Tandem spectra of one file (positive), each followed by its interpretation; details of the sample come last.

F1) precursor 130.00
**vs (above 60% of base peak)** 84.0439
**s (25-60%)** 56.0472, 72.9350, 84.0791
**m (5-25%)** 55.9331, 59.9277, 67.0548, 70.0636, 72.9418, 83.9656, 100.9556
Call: Reads as inorganic or metal-containing ion. This scan alone may not settle the call. Confidence 0.78. RT = 2.1 min

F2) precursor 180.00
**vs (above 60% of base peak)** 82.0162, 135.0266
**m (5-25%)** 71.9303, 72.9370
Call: Reads as inorganic or metal-containing ion. This scan alone may not settle the call. Confidence 0.78. RT = 2.1 min

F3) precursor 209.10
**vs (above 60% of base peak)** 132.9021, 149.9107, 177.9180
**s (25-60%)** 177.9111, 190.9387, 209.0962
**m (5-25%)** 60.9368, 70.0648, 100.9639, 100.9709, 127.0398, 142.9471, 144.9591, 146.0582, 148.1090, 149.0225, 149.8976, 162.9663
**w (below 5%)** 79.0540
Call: Reads as inorganic or metal-containing ion. This scan alone may not settle the call. Confidence 0.78. The spectrum may be mixed. RT = 2.1 min

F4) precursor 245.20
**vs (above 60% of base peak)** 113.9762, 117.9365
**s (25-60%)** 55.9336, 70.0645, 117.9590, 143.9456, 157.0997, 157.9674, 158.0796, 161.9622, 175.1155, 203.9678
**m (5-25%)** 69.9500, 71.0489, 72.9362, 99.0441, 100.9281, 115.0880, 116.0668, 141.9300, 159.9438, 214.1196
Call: Reads as inorganic or metal-containing ion. This scan alone may not settle the call. Confidence 0.78. RT = 2.1 min

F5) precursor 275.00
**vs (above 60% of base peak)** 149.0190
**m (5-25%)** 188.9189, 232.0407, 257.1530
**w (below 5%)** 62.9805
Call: Reads as inorganic or metal-containing ion. This scan alone may not settle the call. Confidence 0.78. RT = 2.1 min

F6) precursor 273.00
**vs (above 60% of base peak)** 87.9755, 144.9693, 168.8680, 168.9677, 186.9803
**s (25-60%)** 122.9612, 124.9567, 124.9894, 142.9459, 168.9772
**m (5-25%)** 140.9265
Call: Reads as inorganic or metal-containing ion. This scan alone may not settle the call. Confidence 0.78. RT = 2.1 min

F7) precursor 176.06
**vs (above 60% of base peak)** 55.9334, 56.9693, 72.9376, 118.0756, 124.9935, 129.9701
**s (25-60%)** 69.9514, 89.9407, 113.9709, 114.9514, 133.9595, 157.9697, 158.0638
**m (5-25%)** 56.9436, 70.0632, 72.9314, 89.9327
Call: Reads as inorganic or metal-containing ion. This scan alone may not settle the call. Confidence 0.78. RT = 2.1 min

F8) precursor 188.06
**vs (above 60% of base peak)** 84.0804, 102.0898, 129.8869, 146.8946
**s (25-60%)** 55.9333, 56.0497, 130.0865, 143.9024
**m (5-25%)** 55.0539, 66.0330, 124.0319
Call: Reads as inorganic or metal-containing ion. This scan alone may not settle the call. Confidence 0.78. RT = 2.1 min

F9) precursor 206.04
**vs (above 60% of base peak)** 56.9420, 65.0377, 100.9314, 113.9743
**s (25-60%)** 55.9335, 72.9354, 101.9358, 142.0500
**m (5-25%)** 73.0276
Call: Reads as inorganic or metal-containing ion. This scan alone may not settle the call. Confidence 0.78. RT = 2.1 min

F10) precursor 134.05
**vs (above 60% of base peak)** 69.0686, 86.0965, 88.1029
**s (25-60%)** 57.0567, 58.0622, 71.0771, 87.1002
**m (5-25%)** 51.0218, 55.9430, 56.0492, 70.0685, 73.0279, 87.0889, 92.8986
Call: Reads as inorganic or metal-containing ion. This scan alone may not settle the call. Confidence 0.78. RT = 2.1 min

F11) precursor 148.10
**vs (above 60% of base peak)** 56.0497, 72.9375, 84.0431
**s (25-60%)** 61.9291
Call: Reads as inorganic or metal-containing ion. This scan alone may not settle the call. Confidence 0.78. RT = 2.1 min

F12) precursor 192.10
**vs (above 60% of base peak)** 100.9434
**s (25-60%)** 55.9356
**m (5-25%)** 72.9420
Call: Reads as inorganic or metal-containing ion. This scan alone may not settle the call. Confidence 0.78. RT = 2.1 min

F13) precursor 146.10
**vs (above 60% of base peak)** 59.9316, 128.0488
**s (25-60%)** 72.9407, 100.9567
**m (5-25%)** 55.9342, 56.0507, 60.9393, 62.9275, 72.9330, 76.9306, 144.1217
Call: Reads as inorganic or metal-containing ion. This scan alone may not settle the call. Confidence 0.78. RT = 2.1 min

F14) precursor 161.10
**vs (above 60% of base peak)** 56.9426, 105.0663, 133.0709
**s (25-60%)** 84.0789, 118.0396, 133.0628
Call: Reads as inorganic or metal-containing ion. This scan alone may not settle the call. Confidence 0.78. RT = 2.1 min

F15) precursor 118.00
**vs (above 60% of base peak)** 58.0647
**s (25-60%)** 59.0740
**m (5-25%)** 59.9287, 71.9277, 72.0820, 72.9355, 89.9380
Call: Reads as inorganic or metal-containing ion. This scan alone may not settle the call. Confidence 0.78. RT = 2.1 min

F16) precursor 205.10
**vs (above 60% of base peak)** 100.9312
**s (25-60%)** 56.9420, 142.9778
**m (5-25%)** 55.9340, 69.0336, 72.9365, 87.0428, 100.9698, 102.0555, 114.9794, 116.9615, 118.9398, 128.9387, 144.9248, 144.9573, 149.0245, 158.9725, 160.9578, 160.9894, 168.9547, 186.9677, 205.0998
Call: Reads as inorganic or metal-containing ion. Confidence 0.80. RT = 2.1 min

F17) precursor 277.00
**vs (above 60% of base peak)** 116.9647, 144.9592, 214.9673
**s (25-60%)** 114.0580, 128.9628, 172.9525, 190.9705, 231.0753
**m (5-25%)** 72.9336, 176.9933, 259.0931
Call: Reads as inorganic or metal-containing ion. This scan alone may not settle the call. Confidence 0.78. The spectrum may be mixed. RT = 2.1 min

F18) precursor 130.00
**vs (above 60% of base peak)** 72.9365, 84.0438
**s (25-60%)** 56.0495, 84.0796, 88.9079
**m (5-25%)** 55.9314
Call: Reads as inorganic or metal-containing ion. This scan alone may not settle the call. Confidence 0.78. RT = 2.1 min

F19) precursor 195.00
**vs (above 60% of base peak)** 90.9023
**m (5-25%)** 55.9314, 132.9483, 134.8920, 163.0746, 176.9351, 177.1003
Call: Reads as inorganic or metal-containing ion. Confidence 0.80. RT = 2.1 min

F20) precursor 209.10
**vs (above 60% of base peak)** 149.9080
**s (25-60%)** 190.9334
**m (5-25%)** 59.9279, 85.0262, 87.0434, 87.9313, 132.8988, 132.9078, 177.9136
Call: Reads as inorganic or metal-containing ion. Confidence 0.80. RT = 2.2 min

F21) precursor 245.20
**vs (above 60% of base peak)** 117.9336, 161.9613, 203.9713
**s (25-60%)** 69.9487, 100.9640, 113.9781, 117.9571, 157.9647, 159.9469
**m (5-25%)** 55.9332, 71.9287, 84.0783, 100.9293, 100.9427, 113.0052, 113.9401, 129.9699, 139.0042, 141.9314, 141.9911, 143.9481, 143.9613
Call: Reads as inorganic or metal-containing ion. Confidence 0.80. RT = 2.2 min

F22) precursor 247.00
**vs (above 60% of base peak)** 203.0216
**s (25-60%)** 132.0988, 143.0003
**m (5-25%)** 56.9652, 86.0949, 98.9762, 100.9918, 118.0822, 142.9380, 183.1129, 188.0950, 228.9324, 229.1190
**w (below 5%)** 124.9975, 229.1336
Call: Reads as inorganic or metal-containing ion. This scan alone may not settle the call. Confidence 0.78. RT = 2.2 min

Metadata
Species: Mus musculus
Acquired on: ABI Sciex 5600 TripleTOF
Preparation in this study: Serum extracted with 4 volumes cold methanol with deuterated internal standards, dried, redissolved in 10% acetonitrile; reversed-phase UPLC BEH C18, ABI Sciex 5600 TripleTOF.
Treatment: none (chow diet)
Genotype: Ahr heterozygous (Ahr+/-)
Material: serum
Dataset: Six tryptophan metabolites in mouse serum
